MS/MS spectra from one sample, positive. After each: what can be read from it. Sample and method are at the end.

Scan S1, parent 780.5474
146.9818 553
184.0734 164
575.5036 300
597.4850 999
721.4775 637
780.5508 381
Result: Ion C42H80NNaO8P+, likely [M+Na]+ of C42H80NO8P; structure open. Class: Glycerophospholipids. tR 1132 s.
Assigned peaks: 780.5508: C42H80NNaO8P+ (precursor) | 721.4775: C39H71NaO8P+ loss of C3H9N | 575.5036: C37H67O4+ | 146.9818: C2H5NaO4P+

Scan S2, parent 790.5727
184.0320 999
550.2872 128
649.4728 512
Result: Tentative composition C46H81NO7P+. This scan alone may not settle the call. tR 1138 s.

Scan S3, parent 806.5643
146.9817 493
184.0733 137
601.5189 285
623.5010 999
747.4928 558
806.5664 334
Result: Probably PC 36:3, C44H82NO8P, as [M+Na]+. tR 1139 s.
Assigned peaks: 806.5664: C44H82NNaO8P+ (precursor) | 747.4928: C41H73NaO8P+ loss of C3H9N | 601.5189: C39H69O4+ | 146.9817: C2H5NaO4P+

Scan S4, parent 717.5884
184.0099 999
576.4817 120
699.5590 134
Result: Tentative composition C40H82N2O6P+. This scan alone may not settle the call. tR 1146 s.

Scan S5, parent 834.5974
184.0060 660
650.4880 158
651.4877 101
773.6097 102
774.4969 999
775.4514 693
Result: Tentative composition C48H85NO8P+. This scan alone may not settle the call. Some main peaks are unassigned, so the spectrum may be mixed. tR 1174 s.

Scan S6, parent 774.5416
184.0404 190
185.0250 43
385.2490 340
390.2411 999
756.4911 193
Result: A weak lead: PE 40:6, C45H78NO8P, [M+H-H2O]+. This scan alone may not settle the call. tR 1178 s.
Assigned peaks: 385.2490: C21H38O4P+

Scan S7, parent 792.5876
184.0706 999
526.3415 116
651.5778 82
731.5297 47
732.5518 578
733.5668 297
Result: Ion formula C46H83NO7P+; adduct and structure open. This scan alone may not settle the call. tR 1181 s.

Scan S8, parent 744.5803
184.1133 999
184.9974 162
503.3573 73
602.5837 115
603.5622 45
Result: Tentative composition C42H81NO7P+. The selected precursor is its M+2 isotope peak. tR 1184 s.

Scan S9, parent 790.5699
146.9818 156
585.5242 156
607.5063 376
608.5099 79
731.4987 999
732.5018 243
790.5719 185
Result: Ion C44H82NNaO7P+, likely [M+Na]+ of C44H82NO7P; structure open. Class: Glycerophospholipids. tR 1186 s.
Assigned peaks: 790.5719: C44H82NNaO7P+ (precursor) | 731.4987: C41H73NaO7P+ loss of C3H9N | 585.5242: C39H69O3+ | 146.9818: C2H5NaO4P+

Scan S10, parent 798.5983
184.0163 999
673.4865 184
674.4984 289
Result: Tentative composition C45H85NO8P+. Class: Glycerophospholipids. This scan alone may not settle the call. tR 1197 s.
Assigned peaks: 184.0163: C7H7NO3P+

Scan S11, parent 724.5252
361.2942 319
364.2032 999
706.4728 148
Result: Tentative composition C41H75NO7P+. Class: Glycerophospholipids. tR 1203 s.
Assigned peaks: 364.2032: C20H31NO3P+

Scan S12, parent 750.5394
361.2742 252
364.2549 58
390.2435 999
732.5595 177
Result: Tentative composition C43H77NO7P+. Class: Glycerophospholipids. tR 1213 s.
Assigned peaks: 390.2435: C26H32NO2+ | 361.2742: C23H37O3+

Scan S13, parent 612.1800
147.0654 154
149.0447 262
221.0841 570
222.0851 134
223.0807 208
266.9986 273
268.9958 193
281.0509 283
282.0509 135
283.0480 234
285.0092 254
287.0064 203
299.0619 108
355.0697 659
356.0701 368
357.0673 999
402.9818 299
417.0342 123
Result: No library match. No confident formula. By mass alone: 149.0447 C5H9O5+, 147.0654 C6H11O4+. tR 1218 s.

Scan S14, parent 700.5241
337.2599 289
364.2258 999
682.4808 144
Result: Tentative composition C39H75NO7P+. Class: Glycerophospholipids. This scan alone may not settle the call. tR 1219 s.
Assigned peaks: 337.2599: C20H35NO3+•

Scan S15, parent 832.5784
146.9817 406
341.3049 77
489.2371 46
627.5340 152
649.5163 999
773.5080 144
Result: A weak lead: PC 38:4, C46H84NO8P, [M+Na]+. tR 1235 s.
Assigned peaks: 773.5080: C43H75NaO8P+ loss of C3H9N | 489.2371: C25H39NaO6P+ | 341.3049: C21H41O3+ | 146.9817: C2H5NaO4P+

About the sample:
Sample origin: Homo sapiens
Run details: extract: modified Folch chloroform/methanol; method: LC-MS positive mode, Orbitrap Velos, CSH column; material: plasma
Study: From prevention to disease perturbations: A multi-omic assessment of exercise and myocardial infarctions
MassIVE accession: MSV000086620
